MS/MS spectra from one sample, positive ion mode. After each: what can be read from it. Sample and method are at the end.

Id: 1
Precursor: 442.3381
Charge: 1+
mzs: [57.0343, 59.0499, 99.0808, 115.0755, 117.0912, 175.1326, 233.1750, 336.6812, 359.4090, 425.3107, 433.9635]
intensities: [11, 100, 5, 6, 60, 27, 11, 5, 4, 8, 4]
label: ["C3H5O+", "C3H7O+", "C6H11O+", "C6H11O2+", "C6H13O2+", "C9H19O3+", "C12H25O4+", null, null, "C21H45O8+ (loss of NH3)", null]
ID: Likely PPG (7), CC(O)COC(C)COC(C)COC(C)COC(C)COC(C)COC(C)CO (C21H44O8, [M+NH4]+). Class: Organooxygen compounds. (p = 0.86). Elutes at 375 s.
Candidates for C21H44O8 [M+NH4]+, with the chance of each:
  PPG (7), CC(O)COC(C)COC(C)COC(C)COC(C)COC(C)COC(C)CO: 86%
  CC(O)COCC(C)OCC(C)OCC(C)OCC(C)OCC(C)OCC(C)O: 3%
  something else: 11%

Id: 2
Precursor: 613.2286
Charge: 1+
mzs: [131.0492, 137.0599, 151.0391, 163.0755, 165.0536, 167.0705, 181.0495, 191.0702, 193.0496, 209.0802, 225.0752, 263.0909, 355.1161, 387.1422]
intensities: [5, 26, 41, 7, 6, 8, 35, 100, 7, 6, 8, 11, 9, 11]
label: ["C9H7O+", "C8H9O2+", "C8H7O3+", "C10H11O2+", null, "C9H11O3+", "C9H9O4+", "C11H11O3+", "C10H9O4+", "C11H13O4+", "C11H13O5+", "C14H15O5+", null, null]
ID: C32H37O12+; most likely C32H36O12 as [M+H]+. No structure assigned. Class: Furanoid lignans. (p = 0.87). Elutes at 376 s.

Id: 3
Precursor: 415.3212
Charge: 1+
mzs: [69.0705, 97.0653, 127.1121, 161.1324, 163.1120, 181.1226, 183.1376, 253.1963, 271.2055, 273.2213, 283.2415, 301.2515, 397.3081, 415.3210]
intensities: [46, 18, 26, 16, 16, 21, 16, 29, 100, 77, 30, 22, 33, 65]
label: ["C5H9+", "C6H9O+", "C8H15O+", "C12H17+", "C11H15O+", "C11H17O2+", "C11H19O2+", null, "C19H27O+", "C19H29O+", "C21H31+", null, null, "C27H43O3+ precursor"]
ID: C27H43O3+; most likely C27H42O3 as [M+H]+. No structure assigned. (p = 0.71). Elutes at 379 s.
Candidates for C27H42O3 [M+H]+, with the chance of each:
  Smilagenone, CC1CCC2(OC1)OC1CC3C4CCC5CC(=O)CCC5(C)C4CCC3(C)C1C2C: 25%
  CC1COC23OC4CC5C6CCC7CC(O)CCC7(C)C6CCC5(C)C4C2(C)C3C1: 6%
  CC1CCC2(OC1)OC1C(=O)C3C4CCC5CCCCC5(C)C4CCC3(C)C1C2C: 5%
  something else: 64%

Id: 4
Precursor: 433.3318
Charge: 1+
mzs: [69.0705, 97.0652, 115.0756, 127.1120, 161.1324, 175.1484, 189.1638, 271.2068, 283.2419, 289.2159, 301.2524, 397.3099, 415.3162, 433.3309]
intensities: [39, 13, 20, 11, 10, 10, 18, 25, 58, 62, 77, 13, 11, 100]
label: ["C5H9+", "C6H9O+", "C6H11O2+", "C8H15O+", "C12H17+", "C13H19+", "C14H21+", null, "C21H31+", "C19H29O2+", "C21H33O+", "C27H41O2+ (loss of 2 H2O)", null, "C27H45O4+ precursor"]
ID: C27H45O4+; most likely C27H44O4 as [M+H]+. No structure assigned. (p = 0.87). Elutes at 379 s.
Candidates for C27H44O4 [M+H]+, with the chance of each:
  Gitogenin, CC1CCC2(OC1)OC1CC3C4CCC5CC(O)C(O)CC5(C)C4CCC3(C)C1C2C: 15%
  CC1CCC2(OC1)OC1CC3C4CCC5C(O)C(O)CCC5(C)C4CCC3(C)C1C2C: 5%
  5beta-spirostan-1beta,3alpha-diol, CC1CCC2(OC1)OC1CC3C4CCC5CC(O)CC(O)C5(C)C4CCC3(C)C1C2C: 4%
  Digalogenin, CC1CCC2(OC1)OC1C(O)C3C4CCC5CC(O)CCC5(C)C4CCC3(C)C1C2C: 4%
  Rockogenin, CC1CCC2(OC1)OC1CC3C4CCC5CC(O)CCC5(C)C4CC(O)C3(C)C1C2C: 4%
  something else: 68%

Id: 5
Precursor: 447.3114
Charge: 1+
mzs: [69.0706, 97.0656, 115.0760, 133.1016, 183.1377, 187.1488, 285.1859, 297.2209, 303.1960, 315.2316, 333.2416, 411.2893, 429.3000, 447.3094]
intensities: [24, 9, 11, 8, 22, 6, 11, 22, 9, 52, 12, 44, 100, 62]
label: ["C5H9+", "C6H9O+", "C6H11O2+", "C10H13+", "C11H19O2+", "C14H19+", "C19H25O2+", "C21H29O+", "C19H27O3+", "C21H31O2+", "C21H33O3+", "C27H39O3+ (loss of 2 H2O)", "C27H41O4+ (loss of H2O)", "C27H43O5+ precursor"]
ID: C27H43O5+; most likely C27H42O5 as [M+H]+. No structure assigned. (p = 0.75). Elutes at 383 s.
Candidates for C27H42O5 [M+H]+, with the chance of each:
  CC1CCC2(OC1)OC1CC3C4CCC5CC(O)C(O)CC5(C)C4CC(=O)C3(C)C1C2C: 4%
  CC1CCC2(OC1)OC1CC3C4CCC5CC(O)CCC5(C)C4C(=O)C(O)C3(C)C1C2C: 3%
  CC1CCC2(OC1)OC1(O)CC3C4CCC5CC(O)CCC5(C)C4CC(=O)C3(C)C1C2C: 3%
  CC1CCC2(OC1)OC1CC3C4CCC5CC(O)CCC5(C)C4CC(=O)C3(C)C1(O)C2C: 3%
  something else: 87%

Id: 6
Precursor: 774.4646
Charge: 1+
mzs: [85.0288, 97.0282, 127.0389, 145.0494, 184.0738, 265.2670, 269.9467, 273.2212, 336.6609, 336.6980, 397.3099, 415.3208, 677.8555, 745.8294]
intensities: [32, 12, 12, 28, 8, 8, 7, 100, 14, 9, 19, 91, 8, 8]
label: ["C4H5O2+", "C5H5O2+", "C6H7O3+", "C6H9O4+", null, null, null, "C19H29O+", null, null, "C27H41O2+", "C27H43O3+", null, null]
ID: C39H68NO14+; most likely C39H64O14 as [M+NH4]+. No structure assigned. Class: Steroids and steroid derivatives. (p = 0.72). Elutes at 383 s.
Candidates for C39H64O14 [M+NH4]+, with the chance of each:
  CC1CCC2(OC1)OC1C(O)C3C4CCC5CC(OC6OC(CO)C(O)C(O)C6OC6OC(CO)C(O)C(O)C6O)CCC5(C)C4CCC3(C)C1C2C: 37%
  CC1CCC2(OC1)OC1CC3C4CCC5CC(OC6OC(CO)C(O)C(O)C6OC6OC(CO)C(O)C(O)C6O)CCC5(C)C4CCC3(C)C1(O)C2C: 4%
  something else: 59%

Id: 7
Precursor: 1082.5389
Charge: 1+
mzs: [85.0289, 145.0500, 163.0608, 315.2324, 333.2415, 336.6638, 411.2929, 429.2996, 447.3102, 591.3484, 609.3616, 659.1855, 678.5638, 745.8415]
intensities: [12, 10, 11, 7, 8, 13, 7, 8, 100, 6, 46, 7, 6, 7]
label: ["C4H5O2+", "C6H9O4+", "C6H11O5+", "C21H31O2+", "C21H33O3+", null, null, "C27H41O4+", "C27H43O5+", null, "C33H53O10+", null, null, null]
ID: Tentatively CC1CCC2(OC1)OC1CC3C4CC(O)C5CC(OC6OC(CO)C(OC7OC(CO)C(O)C(OC8OCC(O)C(O)C8O)C7OC7OC(CO)C(O)C(O)C7O)C(O)C6O)CCC5(C)C4CC(=O)C3(C)C1C2C or a related isomer (C50H80O24, [M+NH4]+). Class: Steroids and steroid derivatives. (p = 0.52). Elutes at 384 s.
Candidates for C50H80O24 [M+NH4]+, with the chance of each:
  CC1CCC2(OC1)OC1CC3C4CC(O)C5CC(OC6OC(CO)C(OC7OC(CO)C(O)C(OC8OCC(O)C(O)C8O)C7OC7OC(CO)C(O)C(O)C7O)C(O)C6O)CCC5(C)C4CC(=O)C3(C)C1C2C: 10%
  CC1CCC2(OC1)OC1CC3C4CCC5CC(OC6OC(CO)C(OC7OC(CO)C(O)C(OC8OCC(O)C(O)C8O)C7OC7OC(CO)C(O)C(O)C7O)C(O)C6O)C(O)CC5(C)C4CC(=O)C3(C)C1C2C: 8%
  something else: 82%

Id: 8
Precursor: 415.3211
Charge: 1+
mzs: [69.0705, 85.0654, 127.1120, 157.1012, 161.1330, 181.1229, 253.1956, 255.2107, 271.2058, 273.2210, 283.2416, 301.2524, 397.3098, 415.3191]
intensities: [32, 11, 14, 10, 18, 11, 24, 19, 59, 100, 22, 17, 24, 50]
label: ["C5H9+", "C5H9O+", "C8H15O+", "C12H13+", "C12H17+", "C11H17O2+", "C19H25+", "C19H27+", "C19H27O+", "C19H29O+", "C21H31+", "C21H33O+", "C27H41O2+ (loss of H2O)", "C27H43O3+ precursor"]
ID: C27H43O3+; most likely C27H42O3 as [M+H]+. No structure assigned. (p = 0.73). Elutes at 385 s.
Candidates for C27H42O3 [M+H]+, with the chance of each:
  Smilagenone, CC1CCC2(OC1)OC1CC3C4CCC5CC(=O)CCC5(C)C4CCC3(C)C1C2C: 25%
  CC1COC23OC4CC5C6CCC7CC(O)CCC7(C)C6CCC5(C)C4C2(C)C3C1: 6%
  CC1CCC2(OC1)OC1C(=O)C3C4CCC5CCCCC5(C)C4CCC3(C)C1C2C: 5%
  something else: 64%

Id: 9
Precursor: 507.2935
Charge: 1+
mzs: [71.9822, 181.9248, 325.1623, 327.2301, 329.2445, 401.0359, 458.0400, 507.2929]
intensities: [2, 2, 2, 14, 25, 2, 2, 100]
label: [null, null, "C15H26NaO6+", "C20H32NaO2+", "C20H34NaO2+", null, null, "C26H44NaO8+ precursor"]
ID: Best ion formula, uncertain: C26H44NaO8+. (p = 0.86). Elutes at 386 s.

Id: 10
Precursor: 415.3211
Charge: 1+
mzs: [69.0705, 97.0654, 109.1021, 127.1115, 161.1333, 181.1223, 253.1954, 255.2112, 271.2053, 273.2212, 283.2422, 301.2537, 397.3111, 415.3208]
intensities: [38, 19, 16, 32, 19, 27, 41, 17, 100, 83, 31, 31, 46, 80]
label: ["C5H9+", "C6H9O+", "C8H13+", "C8H15O+", "C12H17+", "C11H17O2+", "C19H25+", "C19H27+", "C19H27O+", "C19H29O+", "C21H31+", null, "C27H41O2+ (loss of H2O)", "C27H43O3+ precursor"]
ID: C27H43O3+; most likely C27H42O3 as [M+H]+. No structure assigned. (p = 0.72). Elutes at 386 s.
Candidates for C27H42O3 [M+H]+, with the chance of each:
  Smilagenone, CC1CCC2(OC1)OC1CC3C4CCC5CC(=O)CCC5(C)C4CCC3(C)C1C2C: 25%
  CC1COC23OC4CC5C6CCC7CC(O)CCC7(C)C6CCC5(C)C4C2(C)C3C1: 6%
  CC1CCC2(OC1)OC1C(=O)C3C4CCC5CCCCC5(C)C4CCC3(C)C1C2C: 5%
  something else: 64%

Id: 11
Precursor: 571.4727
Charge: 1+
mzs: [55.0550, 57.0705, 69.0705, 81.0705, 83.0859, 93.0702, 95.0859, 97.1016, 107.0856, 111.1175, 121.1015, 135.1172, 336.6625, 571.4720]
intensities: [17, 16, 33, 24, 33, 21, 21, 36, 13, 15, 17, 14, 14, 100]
label: ["C4H7+", "C4H9+", "C5H9+", "C6H9+", "C6H11+", "C7H9+", "C7H11+", "C7H13+", "C8H11+", "C8H15+", "C9H13+", "C10H15+", null, "C37H63O4+ precursor"]
ID: Best ion formula, uncertain: C37H63O4+. Elutes at 387 s.

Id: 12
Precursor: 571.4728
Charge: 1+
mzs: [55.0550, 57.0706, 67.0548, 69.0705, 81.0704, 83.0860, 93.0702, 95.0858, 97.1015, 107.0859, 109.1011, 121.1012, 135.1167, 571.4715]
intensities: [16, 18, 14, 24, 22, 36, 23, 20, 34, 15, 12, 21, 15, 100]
label: ["C4H7+", "C4H9+", "C5H7+", "C5H9+", "C6H9+", "C6H11+", "C7H9+", "C7H11+", "C7H13+", "C8H11+", "C8H13+", "C9H13+", "C10H15+", "C37H63O4+ precursor"]
ID: Best ion formula, uncertain: C37H63O4+. Elutes at 391 s.

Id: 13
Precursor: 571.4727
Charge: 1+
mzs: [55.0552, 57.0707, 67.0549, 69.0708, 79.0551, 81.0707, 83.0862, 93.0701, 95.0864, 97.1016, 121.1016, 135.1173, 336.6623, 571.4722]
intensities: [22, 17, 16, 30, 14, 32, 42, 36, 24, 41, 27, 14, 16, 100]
label: [null, "C4H9+", "C5H7+", "C5H9+", "C6H7+", "C6H9+", "C6H11+", "C7H9+", "C7H11+", "C7H13+", "C9H13+", "C10H15+", null, "C37H63O4+ precursor"]
ID: Best ion formula, uncertain: C37H63O4+. Elutes at 394 s.

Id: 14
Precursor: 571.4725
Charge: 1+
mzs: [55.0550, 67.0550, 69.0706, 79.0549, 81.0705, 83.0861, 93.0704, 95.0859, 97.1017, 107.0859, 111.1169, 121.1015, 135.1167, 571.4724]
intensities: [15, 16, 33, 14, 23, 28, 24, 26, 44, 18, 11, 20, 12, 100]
label: ["C4H7+", "C5H7+", "C5H9+", "C6H7+", "C6H9+", "C6H11+", "C7H9+", "C7H11+", "C7H13+", "C8H11+", "C8H15+", "C9H13+", "C10H15+", "C37H63O4+ precursor"]
ID: Best ion formula, uncertain: C37H63O4+. Elutes at 394 s.

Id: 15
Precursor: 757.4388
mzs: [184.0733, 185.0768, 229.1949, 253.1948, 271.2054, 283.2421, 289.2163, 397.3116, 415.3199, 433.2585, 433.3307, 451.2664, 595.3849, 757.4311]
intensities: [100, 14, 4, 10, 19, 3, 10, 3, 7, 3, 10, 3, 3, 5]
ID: Formula candidates: C40H61N4O10+ (score 0.08, explains 91%). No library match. Elutes at 396 s.

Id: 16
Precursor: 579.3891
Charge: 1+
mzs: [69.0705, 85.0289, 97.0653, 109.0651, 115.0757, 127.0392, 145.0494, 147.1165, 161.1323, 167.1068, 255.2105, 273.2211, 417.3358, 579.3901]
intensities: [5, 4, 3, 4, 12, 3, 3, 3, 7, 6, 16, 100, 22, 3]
label: ["C5H9+", "C4H5O2+", null, null, "C6H11O2+", null, null, null, "C12H17+", "C10H15O2+", "C19H27+", "C19H29O+", "C27H45O3+", "C33H55O8+ precursor"]
ID: Tentatively Timosaponin a1, CC1CCC2(OC1)OC1CC3C4CCC5CC(OC6OC(CO)C(O)C(O)C6O)CCC5(C)C4CCC3(C)C1C2C or a related isomer (C33H54O8, [M+H]+). (p = 0.50). Elutes at 397 s.
Candidates, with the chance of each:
  Timosaponin a1, CC1CCC2(OC1)OC1CC3C4CCC5CC(OC6OC(CO)C(O)C(O)C6O)CCC5(C)C4CCC3(C)C1C2C as [M+H]+: 50%
  Asparagoside B, CC(CCC1(O)OC2CC3C4CCC5CC(O)CCC5(C)C4CCC3(C)C2C1C)COC1OC(CO)C(O)C(O)C1O as [M+H-H2O]+: 5%
  CC1CCC2(OC1)OC1CC3C4CCC5CC(OC(O)C(O)=C(O)C(O)CCO)CCC5(C)C4CCC3(C)C1C2C as [M+H]+: 3%
  something else: 42%

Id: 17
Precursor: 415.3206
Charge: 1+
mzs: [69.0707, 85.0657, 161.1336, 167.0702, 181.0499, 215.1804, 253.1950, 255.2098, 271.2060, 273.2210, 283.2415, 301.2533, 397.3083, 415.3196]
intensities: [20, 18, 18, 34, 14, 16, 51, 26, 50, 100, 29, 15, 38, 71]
label: ["C5H9+", "C5H9O+", null, "C9H11O3+", null, "C16H23+", "C19H25+", "C19H27+", "C19H27O+", "C19H29O+", "C21H31+", "C21H33O+", null, "C27H43O3+ precursor"]
ID: C27H43O3+; most likely C27H42O3 as [M+H]+. No structure assigned. (p = 0.72). Elutes at 398 s.
Candidates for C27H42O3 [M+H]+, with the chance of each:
  Smilagenone, CC1CCC2(OC1)OC1CC3C4CCC5CC(=O)CCC5(C)C4CCC3(C)C1C2C: 25%
  CC1COC23OC4CC5C6CCC7CC(O)CCC7(C)C6CCC5(C)C4C2(C)C3C1: 6%
  CC1CCC2(OC1)OC1C(=O)C3C4CCC5CCCCC5(C)C4CCC3(C)C1C2C: 5%
  something else: 64%

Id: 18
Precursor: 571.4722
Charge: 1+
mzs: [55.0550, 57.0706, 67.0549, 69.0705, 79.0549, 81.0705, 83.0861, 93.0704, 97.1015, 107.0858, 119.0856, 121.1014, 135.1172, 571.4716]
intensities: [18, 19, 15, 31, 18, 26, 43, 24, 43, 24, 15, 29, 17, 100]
label: ["C4H7+", "C4H9+", "C5H7+", "C5H9+", "C6H7+", "C6H9+", "C6H11+", "C7H9+", "C7H13+", "C8H11+", "C9H11+", "C9H13+", "C10H15+", "C37H63O4+ precursor"]
ID: Best ion formula, uncertain: C37H63O4+. Elutes at 398 s.

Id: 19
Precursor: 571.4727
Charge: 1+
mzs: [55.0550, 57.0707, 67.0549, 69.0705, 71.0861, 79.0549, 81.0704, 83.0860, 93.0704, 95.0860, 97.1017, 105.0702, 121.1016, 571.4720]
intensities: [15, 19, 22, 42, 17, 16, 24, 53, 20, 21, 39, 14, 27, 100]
label: ["C4H7+", "C4H9+", "C5H7+", "C5H9+", "C5H11+", "C6H7+", "C6H9+", "C6H11+", "C7H9+", "C7H11+", "C7H13+", "C8H9+", "C9H13+", "C37H63O4+ precursor"]
ID: Best ion formula, uncertain: C37H63O4+. Elutes at 399 s.

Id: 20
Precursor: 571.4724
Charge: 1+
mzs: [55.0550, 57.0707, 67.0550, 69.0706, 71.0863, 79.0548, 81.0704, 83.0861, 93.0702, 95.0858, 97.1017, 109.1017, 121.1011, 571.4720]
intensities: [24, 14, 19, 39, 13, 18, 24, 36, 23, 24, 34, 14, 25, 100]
label: ["C4H7+", "C4H9+", "C5H7+", "C5H9+", "C5H11+", "C6H7+", "C6H9+", "C6H11+", "C7H9+", "C7H11+", "C7H13+", "C8H13+", "C9H13+", "C37H63O4+ precursor"]
ID: Best ion formula, uncertain: C37H63O4+. Elutes at 400 s.

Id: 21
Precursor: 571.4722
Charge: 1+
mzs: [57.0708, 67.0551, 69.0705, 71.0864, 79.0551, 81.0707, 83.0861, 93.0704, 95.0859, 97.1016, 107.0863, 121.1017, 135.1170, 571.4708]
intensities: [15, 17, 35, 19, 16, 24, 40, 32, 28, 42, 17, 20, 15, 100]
label: ["C4H9+", "C5H7+", "C5H9+", "C5H11+", "C6H7+", "C6H9+", "C6H11+", "C7H9+", "C7H11+", "C7H13+", "C8H11+", "C9H13+", "C10H15+", "C37H63O4+ precursor"]
ID: Best ion formula, uncertain: C37H63O4+. Elutes at 401 s.

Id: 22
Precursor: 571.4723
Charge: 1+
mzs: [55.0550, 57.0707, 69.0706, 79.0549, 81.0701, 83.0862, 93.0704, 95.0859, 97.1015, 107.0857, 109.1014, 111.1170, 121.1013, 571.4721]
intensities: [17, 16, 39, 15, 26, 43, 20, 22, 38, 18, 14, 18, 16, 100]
label: ["C4H7+", "C4H9+", "C5H9+", "C6H7+", "C6H9+", "C6H11+", "C7H9+", "C7H11+", "C7H13+", "C8H11+", "C8H13+", "C8H15+", "C9H13+", "C37H63O4+ precursor"]
ID: Best ion formula, uncertain: C37H63O4+. Elutes at 402 s.

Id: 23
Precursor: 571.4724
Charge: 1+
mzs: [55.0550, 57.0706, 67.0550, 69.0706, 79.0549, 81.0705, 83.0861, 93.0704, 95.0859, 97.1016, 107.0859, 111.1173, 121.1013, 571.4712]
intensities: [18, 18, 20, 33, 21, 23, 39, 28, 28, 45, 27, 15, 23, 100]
label: ["C4H7+", "C4H9+", "C5H7+", "C5H9+", "C6H7+", "C6H9+", "C6H11+", "C7H9+", "C7H11+", "C7H13+", "C8H11+", "C8H15+", "C9H13+", "C37H63O4+ precursor"]
ID: Best ion formula, uncertain: C37H63O4+. Elutes at 403 s.

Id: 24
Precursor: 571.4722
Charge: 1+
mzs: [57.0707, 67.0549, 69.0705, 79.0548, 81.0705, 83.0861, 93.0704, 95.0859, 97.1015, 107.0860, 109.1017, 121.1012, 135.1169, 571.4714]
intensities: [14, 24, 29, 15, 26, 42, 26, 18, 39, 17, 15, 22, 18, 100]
label: ["C4H9+", "C5H7+", "C5H9+", "C6H7+", "C6H9+", "C6H11+", "C7H9+", "C7H11+", "C7H13+", "C8H11+", "C8H13+", "C9H13+", "C10H15+", "C37H63O4+ precursor"]
ID: Best ion formula, uncertain: C37H63O4+. Elutes at 404 s.

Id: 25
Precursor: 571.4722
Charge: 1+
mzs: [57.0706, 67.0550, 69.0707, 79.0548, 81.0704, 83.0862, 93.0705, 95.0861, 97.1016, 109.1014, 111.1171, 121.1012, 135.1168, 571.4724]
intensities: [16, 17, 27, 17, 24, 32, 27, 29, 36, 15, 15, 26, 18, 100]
label: ["C4H9+", "C5H7+", "C5H9+", "C6H7+", "C6H9+", "C6H11+", "C7H9+", "C7H11+", "C7H13+", "C8H13+", "C8H15+", "C9H13+", "C10H15+", "C37H63O4+ precursor"]
ID: Best ion formula, uncertain: C37H63O4+. Elutes at 406 s.

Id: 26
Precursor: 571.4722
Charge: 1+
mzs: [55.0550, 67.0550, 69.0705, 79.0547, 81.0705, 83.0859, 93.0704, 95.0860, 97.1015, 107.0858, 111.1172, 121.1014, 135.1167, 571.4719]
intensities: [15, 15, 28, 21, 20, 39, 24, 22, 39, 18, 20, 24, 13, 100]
label: ["C4H7+", "C5H7+", "C5H9+", "C6H7+", "C6H9+", "C6H11+", "C7H9+", "C7H11+", "C7H13+", "C8H11+", "C8H15+", "C9H13+", "C10H15+", "C37H63O4+ precursor"]
ID: Best ion formula, uncertain: C37H63O4+. Elutes at 407 s.

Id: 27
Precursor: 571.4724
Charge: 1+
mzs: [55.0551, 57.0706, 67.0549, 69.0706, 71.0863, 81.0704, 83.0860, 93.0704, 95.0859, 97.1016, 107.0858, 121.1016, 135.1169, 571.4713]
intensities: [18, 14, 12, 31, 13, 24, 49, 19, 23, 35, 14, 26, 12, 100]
label: ["C4H7+", "C4H9+", "C5H7+", "C5H9+", "C5H11+", "C6H9+", "C6H11+", "C7H9+", "C7H11+", "C7H13+", "C8H11+", "C9H13+", "C10H15+", "C37H63O4+ precursor"]
ID: Best ion formula, uncertain: C37H63O4+. Elutes at 408 s.

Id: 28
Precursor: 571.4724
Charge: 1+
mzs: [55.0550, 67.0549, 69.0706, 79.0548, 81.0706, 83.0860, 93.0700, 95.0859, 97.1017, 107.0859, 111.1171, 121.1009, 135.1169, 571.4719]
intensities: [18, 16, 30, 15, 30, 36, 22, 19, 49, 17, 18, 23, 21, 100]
label: ["C4H7+", "C5H7+", "C5H9+", "C6H7+", "C6H9+", "C6H11+", "C7H9+", "C7H11+", "C7H13+", "C8H11+", "C8H15+", "C9H13+", "C10H15+", "C37H63O4+ precursor"]
ID: Best ion formula, uncertain: C37H63O4+. Elutes at 409 s.

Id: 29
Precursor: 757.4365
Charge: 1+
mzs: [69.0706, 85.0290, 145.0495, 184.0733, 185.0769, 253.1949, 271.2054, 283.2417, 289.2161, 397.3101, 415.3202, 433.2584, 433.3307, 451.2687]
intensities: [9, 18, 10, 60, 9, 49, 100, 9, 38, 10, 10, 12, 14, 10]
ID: Losses from the precursor: C12H20O10 to 433.3307. Small ions: 145.0495 C6H9O4+. Formula candidates: C39H65O14+ (score 0.16, explains 87%). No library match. Elutes at 410 s.

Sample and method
Organism or sample type: Agave tequilana
MS platform: Orbitrap Fusion
Sample: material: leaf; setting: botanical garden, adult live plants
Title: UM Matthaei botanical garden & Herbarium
Keywords: Plant peptides
Accession: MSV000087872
